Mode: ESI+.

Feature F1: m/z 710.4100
478.2628 37
421.2432 41
393.2501 55
385.2439 41
326.1719 37
308.1605 51 C15H22N3O4+
280.1660 125 C14H22N3O3+
272.1609 174
227.1027 58 C10H15N2O4+
215.1394 723 C10H19N2O3+
209.0923 147 C10H13N2O3+
199.1078 98 C9H15N2O3+
197.1285 102 C10H17N2O2+
185.1647 62 C10H21N2O+
181.0973 118 C9H13N2O2+
169.1338 193 C9H17N2O+
155.0816 193 C7H11N2O2+
127.0867 187 C6H11N2O+
86.0966 545 C5H12N+
72.0811 999 C4H10N+
70.0655 714 C4H8N+
55.0548 65 C4H7+
Annotation: Likely CC(C)CC(NC(=O)C(NC(=O)C1CCCN1C(=O)C(N)CCC(=O)O)C(C)C)C(=O)NCC(=O)N1CCCC1C(=O)NC(C(=O)O)C(C)C or a close isomer (C33H55N7O10, [M+H]+). Retention 5.6 min.
Chance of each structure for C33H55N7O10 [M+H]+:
- CC(C)CC(NC(=O)C(NC(=O)C1CCCN1C(=O)C(N)CCC(=O)O)C(C)C)C(=O)NCC(=O)N1CCCC1C(=O)NC(C(=O)O)C(C)C, p=0.74
- other, p=0.26

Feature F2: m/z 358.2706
245.1861 50 C12H25N2O3+
227.1758 169 C12H23N2O2+
213.1242 37
199.1807 488 C11H23N2O+
86.0966 999 C5H12N+
70.0656 134 C4H8N+
Annotation: Likely formula C18H35N3O4 ([M+H]+, ion C18H36N3O4+). Retention 5.6 min.
Chance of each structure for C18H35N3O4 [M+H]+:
- Leu-leu-leu, CC(C)CC(N)C(=O)NC(CC(C)C)C(=O)NC(CC(C)C)C(=O)O, p=0.15
- Ile-Ile-Ile, CCC(C)C(N)C(=O)NC(C(=O)NC(C(=O)O)C(C)CC)C(C)CC, p=0.04
- other, p=0.81

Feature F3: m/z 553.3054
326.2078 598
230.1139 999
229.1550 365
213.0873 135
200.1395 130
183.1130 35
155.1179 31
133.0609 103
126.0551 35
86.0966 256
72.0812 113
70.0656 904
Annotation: By mass alone: 86.0966 C5H12N+, 72.0812 C4H10N+, 70.0656 C4H8N+. Commonly read as 86.0966 (leucine or isoleucine immonium), 70.0656 (proline immonium), though other structures fit. Candidate ion formulas, none certain: C27H45N4O6S+, score 0.12. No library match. Retention 5.6 min.

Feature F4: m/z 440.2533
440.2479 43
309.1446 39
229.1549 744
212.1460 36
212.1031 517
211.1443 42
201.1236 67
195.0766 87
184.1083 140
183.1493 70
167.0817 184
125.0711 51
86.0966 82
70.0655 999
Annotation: By mass alone: 167.0817 C8H11N2O2+, 125.0711 C6H9N2O+, 86.0966 C5H12N+, 70.0655 C4H8N+. Commonly read as 70.0655 (proline immonium), though other structures fit. No confident formula. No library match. Retention 5.6 min.

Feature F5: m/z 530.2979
530.2973 85 precursor
383.2298 60 C18H31N4O5+
286.1762 143 C13H24N3O4+
245.1290 65 C14H17N2O2+
229.1550 388 C11H21N2O3+
217.1339 150 C13H17N2O+
211.1446 34
183.1494 70 C10H19N2O+
155.0817 260 C7H11N2O2+
129.1023 34
127.0867 222 C6H11N2O+
120.0809 198 C8H10N+
116.0708 55 C5H10NO2+
110.0714 33
86.0966 185 C5H12N+
72.0811 71 C4H10N+
70.0655 999 C4H8N+
Annotation: Tentatively CCC(C)C(NC(=O)C1CCCN1C(=O)CNC(=O)C1CCCN1C(=O)C(N)Cc1ccccc1)C(=O)O or a related isomer (C27H39N5O6, [M+H]+). Likely class: Polypeptides. Retention 5.7 min.
Chance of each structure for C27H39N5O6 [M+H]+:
- CCC(C)C(NC(=O)C1CCCN1C(=O)CNC(=O)C1CCCN1C(=O)C(N)Cc1ccccc1)C(=O)O, p=0.40
- CC(C)CC(NC(=O)C1CCCN1C(=O)CNC(=O)C1CCCN1C(=O)C(N)Cc1ccccc1)C(=O)O (in silico), p=0.04
- other, p=0.56

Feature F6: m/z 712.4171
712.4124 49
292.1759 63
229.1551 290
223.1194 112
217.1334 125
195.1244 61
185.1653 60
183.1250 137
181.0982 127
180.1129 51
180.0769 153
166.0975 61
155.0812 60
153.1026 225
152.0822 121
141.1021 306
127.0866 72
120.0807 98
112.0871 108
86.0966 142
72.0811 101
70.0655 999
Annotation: By mass alone: 166.0975 C8H12N3O+, 153.1026 C8H13N2O+, 152.0822 C7H10N3O+, 127.0866 C6H11N2O+, 120.0807 C8H10N+, 112.0871 C5H10N3+, 86.0966 C5H12N+, 72.0811 C4H10N+, 70.0655 C4H8N+. Commonly read as 70.0655 (proline immonium), though other structures fit. No confident formula. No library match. Retention 5.7 min.

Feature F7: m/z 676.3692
333.1556 332
315.1457 901 C16H19N4O3+
305.1616 213 C15H21N4O3+
293.1628 126
287.1504 238
277.1671 157 C14H21N4O2+
269.1400 232 C15H17N4O+
259.1561 177 C14H19N4O+
247.1551 160
229.1557 103 C11H21N2O3+
219.0881 235 C10H11N4O2+
211.1440 395 C11H19N2O2+
194.0934 101 C9H12N3O2+
192.0772 389 C9H10N3O2+
183.1494 538 C10H19N2O+
174.0670 120 C9H8N3O+
152.0819 222 C7H10N3O+
120.0815 122 C8H10N+
116.0705 272 C5H10NO2+
86.0966 314 C5H12N+
72.0814 105 C4H10N+
70.0656 999 C4H8N+
Annotation: Tentative composition C32H50N7O9+. This spectrum alone may not be enough to confirm it. Retention 5.8 min.

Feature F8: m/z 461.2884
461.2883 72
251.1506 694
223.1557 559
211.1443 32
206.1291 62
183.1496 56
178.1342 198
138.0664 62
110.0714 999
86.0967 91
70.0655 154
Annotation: By mass alone: 138.0664 C6H8N3O+, 110.0714 C5H8N3+, 86.0967 C5H12N+, 70.0655 C4H8N+. Commonly read as 110.0714 (histidine immonium), 70.0655 (proline immonium), though other structures fit. Candidate ion formulas, none certain: C23H37N6O4+, score 0.09. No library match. Retention 5.8 min.

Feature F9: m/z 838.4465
658.8528 38
409.6830 34
365.2181 94
337.2238 263
252.1348 132 C12H18N3O3+
245.1296 97 C14H17N2O2+
240.1716 43 C12H22N3O2+
230.1145 265
217.1342 197 C13H17N2O+
213.0880 42
183.1496 430 C10H19N2O+
155.0818 488 C7H11N2O2+
138.1431 35
133.0610 48 C4H9N2O3+
127.0867 86 C6H11N2O+
120.0808 97 C8H10N+
93.0746 31
86.0966 103 C5H12N+
72.0813 65 C4H10N+
70.0656 999 C4H8N+
Annotation: Tentatively CCC(C)C(NC(=O)C1CCCN1C(=O)CNC(=O)C1CCCN1C(=O)C(Cc1ccccc1)NC(=O)C1CCCN1)C(=O)N1CCCC1C(=O)NC(CC(N)=O)C(=O)O or a related isomer (C41H59N9O10, [M+H]+). Likely class: Peptidomimetics. Retention 5.8 min.
Chance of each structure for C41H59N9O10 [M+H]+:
- CCC(C)C(NC(=O)C1CCCN1C(=O)CNC(=O)C1CCCN1C(=O)C(Cc1ccccc1)NC(=O)C1CCCN1)C(=O)N1CCCC1C(=O)NC(CC(N)=O)C(=O)O, p=0.42
- CC(C)CC(NC(=O)C1CCCN1C(=O)CNC(=O)C1CCCN1C(=O)C(Cc1ccccc1)NC(=O)C1CCCN1)C(=O)N1CCCC1C(=O)NC(CC(N)=O)C(=O)O (in silico), p=0.03
- other, p=0.55

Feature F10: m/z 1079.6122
409.2462 71
391.2348 74
325.1890 88 C16H21N8+
308.1974 327 C16H26N3O3+
294.1814 94 C15H24N3O3+
280.2017 76 C15H26N3O2+
230.1139 68 C9H16N3O4+
228.1347 162 C10H18N3O3+
215.1396 330 C10H19N2O3+
211.1444 170 C11H19N2O2+
200.1396 659 C9H18N3O2+
195.1130 157 C10H15N2O2+
183.1495 234 C10H19N2O+
183.1129 88 C9H15N2O2+
167.1186 130 C9H15N2O+
155.1182 76 C8H15N2O+
141.1026 53 C7H13N2O+
126.0917 153 C7H12NO+
126.0551 203 C6H8NO2+
98.0602 245 C5H8NO+
86.0967 832 C5H12N+
70.0656 999 C4H8N+
Annotation: Tentatively CCC(C)C(NC(=O)C(N)CC(N)=O)C(=O)N1CCCC1C(=O)N1CCCC1C(=O)NC(CC(C)C)C(=O)NC(C(=O)NC(CCC(N)=O)C(=O)NC(C(=O)N1CCCC1C(=O)NC(C(=O)O)C(C)C)C(C)O)C(C)O or a related isomer (C49H82N12O15, [M+H]+). Retention 5.8 min.
Chance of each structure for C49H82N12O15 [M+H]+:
- CCC(C)C(NC(=O)C(N)CC(N)=O)C(=O)N1CCCC1C(=O)N1CCCC1C(=O)NC(CC(C)C)C(=O)NC(C(=O)NC(CCC(N)=O)C(=O)NC(C(=O)N1CCCC1C(=O)NC(C(=O)O)C(C)C)C(C)O)C(C)O, p=0.25
- other, p=0.75

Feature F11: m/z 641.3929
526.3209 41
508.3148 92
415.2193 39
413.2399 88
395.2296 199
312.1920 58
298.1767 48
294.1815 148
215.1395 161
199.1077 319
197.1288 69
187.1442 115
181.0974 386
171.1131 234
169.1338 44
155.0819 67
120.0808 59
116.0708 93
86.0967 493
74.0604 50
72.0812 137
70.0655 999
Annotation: By mass alone: 171.1131 C8H15N2O2+, 155.0819 C7H11N2O2+, 120.0808 C8H10N+, 116.0708 C5H10NO2+, 86.0967 C5H12N+, 72.0812 C4H10N+, 70.0655 C4H8N+. Commonly read as 86.0967 (leucine or isoleucine immonium), 70.0655 (proline immonium), though other structures fit. No confident formula. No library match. Retention 5.8 min.

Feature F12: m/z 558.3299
360.1924 999 C19H26N3O4+
263.1394 704 C14H19N2O3+
199.1442 48 C10H19N2O2+
195.1131 48 C10H15N2O2+
171.1495 89 C9H19N2O+
169.1336 38
166.0866 34
136.0758 33
126.0552 91 C6H8NO2+
98.0602 77 C5H8NO+
86.0966 34
72.0812 121 C4H10N+
70.0655 859 C4H8N+
Annotation: Likely CC(C)C(N)C(=O)NC(C(=O)N1CCCC1C(=O)N1CCCC1C(=O)NC(Cc1ccccc1)C(=O)O)C(C)C or a close isomer (C29H43N5O6, [M+H]+). Likely class: Polypeptides. Retention 5.9 min.
Chance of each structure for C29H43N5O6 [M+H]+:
- CC(C)C(N)C(=O)NC(C(=O)N1CCCC1C(=O)N1CCCC1C(=O)NC(Cc1ccccc1)C(=O)O)C(C)C, p=0.78
- other, p=0.22

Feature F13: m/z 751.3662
489.2351 40
342.1821 36
326.1714 86 C15H24N3O5+
263.1394 229 C14H19N2O3+
261.1237 153 C14H17N2O3+
233.1287 159 C13H17N2O2+
209.0924 66 C10H13N2O3+
197.1288 140 C10H17N2O2+
181.0972 65 C9H13N2O2+
169.1338 257 C9H17N2O+
166.0865 128 C9H12NO2+
136.0759 215 C8H10NO+
120.0809 105 C8H10N+
72.0812 223 C4H10N+
70.0655 999 C4H8N+
Annotation: Tentatively CC(C)C(NC(=O)C1CCCN1C(=O)C(N)Cc1ccc(O)cc1)C(=O)NC(CCC(=O)O)C(=O)N1CCCC1C(=O)NC(Cc1ccccc1)C(=O)O or a related isomer (C38H50N6O10, [M+H]+). Likely class: Carboxylic acids and derivatives. Retention 5.9 min.
Chance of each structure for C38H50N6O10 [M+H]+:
- CC(C)C(NC(=O)C1CCCN1C(=O)C(N)Cc1ccc(O)cc1)C(=O)NC(CCC(=O)O)C(=O)N1CCCC1C(=O)NC(Cc1ccccc1)C(=O)O, p=0.63
- other, p=0.37

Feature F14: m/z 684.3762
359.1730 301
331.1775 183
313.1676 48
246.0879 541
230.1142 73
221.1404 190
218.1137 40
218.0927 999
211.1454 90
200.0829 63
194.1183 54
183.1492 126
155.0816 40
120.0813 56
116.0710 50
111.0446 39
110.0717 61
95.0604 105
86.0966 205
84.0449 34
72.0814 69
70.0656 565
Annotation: By mass alone: 120.0813 C8H10N+, 116.0710 C5H10NO2+, 95.0604 C5H7N2+, 86.0966 C5H12N+, 72.0814 C4H10N+, 70.0656 C4H8N+. Commonly read as 86.0966 (leucine or isoleucine immonium), 70.0656 (proline immonium), though other structures fit. No confident formula. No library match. Retention 5.9 min.

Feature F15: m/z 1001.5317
421.1726 49
310.2131 105 C16H28N3O3+
292.1296 241
280.1657 68 C14H22N3O3+
275.1028 130 C14H15N2O4+
272.1604 87 C12H22N3O4+
258.1088 79 C10H16N3O5+
241.0822 51 C10H13N2O5+
240.0985 43
215.1395 383 C10H19N2O3+
209.0922 68 C10H13N2O3+
197.1287 468 C10H17N2O2+
181.0974 368 C9H13N2O2+
169.1338 803 C9H17N2O+
155.0818 125 C7H11N2O2+
136.0759 999 C8H10NO+
127.0867 97 C6H11N2O+
101.0712 78 C4H9N2O+
86.0967 171 C5H12N+
84.0446 48 C4H6NO+
72.0812 420 C4H10N+
70.0655 775 C4H8N+
Annotation: Likely CC(C)CC(NC(=O)C(NC(=O)C1CCCN1C(=O)C(CCC(=O)O)NC(=O)C(CCC(N)=O)NC(=O)C(N)Cc1ccc(O)cc1)C(C)C)C(=O)NCC(=O)N1CCCC1C(=O)NC(C(=O)O)C(C)C or a close isomer (C47H72N10O14, [M+H]+). Likely class: Carboxylic acids and derivatives. Retention 6.0 min.
Chance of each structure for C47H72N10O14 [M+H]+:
- CC(C)CC(NC(=O)C(NC(=O)C1CCCN1C(=O)C(CCC(=O)O)NC(=O)C(CCC(N)=O)NC(=O)C(N)Cc1ccc(O)cc1)C(C)C)C(=O)NCC(=O)N1CCCC1C(=O)NC(C(=O)O)C(C)C, p=0.74
- other, p=0.26

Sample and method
Source given for the study: 818|Bacteroides thetaiotaomicron
Acquired on: Q Exactive
Extract: C18 SPE, methanol-water (1:1)
Time: 0 h
Method: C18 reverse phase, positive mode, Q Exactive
Treatment: Mayonnaise extract
Medium: PSB
Project: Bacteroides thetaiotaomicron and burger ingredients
